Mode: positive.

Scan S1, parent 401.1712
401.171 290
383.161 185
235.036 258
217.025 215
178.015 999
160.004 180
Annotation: Losses from the precursor: H2O to 383.161. Ranked ion formulas (unconfirmed): C16H30N2NaO6S+ (score 0.38, explains 100%). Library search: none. Retention time: 2.8 min.

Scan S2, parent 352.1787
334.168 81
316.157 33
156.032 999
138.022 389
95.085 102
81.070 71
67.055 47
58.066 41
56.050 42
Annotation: Ranked ion formulas (unconfirmed): C15H30NO6S+ (score 0.88, explains 100%). The first would be C15H29NO6S as [M+H]+. If C15H30NO6S+: main product ions: 334.168 C15H28NO5S+, 156.032 C3H10NO4S+, 138.022 C3H8NO3S+, 95.085 C7H11+, 81.070 C6H9+, 67.055 C5H7+, 58.066 C3H8N+, 56.050 C3H6N+. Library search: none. Retention time: 2.9 min.

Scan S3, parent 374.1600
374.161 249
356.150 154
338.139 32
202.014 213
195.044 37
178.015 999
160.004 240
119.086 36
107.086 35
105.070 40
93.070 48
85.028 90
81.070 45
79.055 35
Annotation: Losses from the precursor: H2O to 356.150. Low-mass fragments fit 85.028 C4H5O2+. Ranked ion formulas (unconfirmed): C15H29NNaO6S+ (score 0.21, explains 100%). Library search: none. Retention time: 2.9 min.

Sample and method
Source given for the study: environmental samples
Mass spectrometer: Q Exactive
Preparation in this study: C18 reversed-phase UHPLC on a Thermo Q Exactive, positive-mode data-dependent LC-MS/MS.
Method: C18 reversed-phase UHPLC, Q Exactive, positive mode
Title: EMP 500 Metabolomics
MassIVE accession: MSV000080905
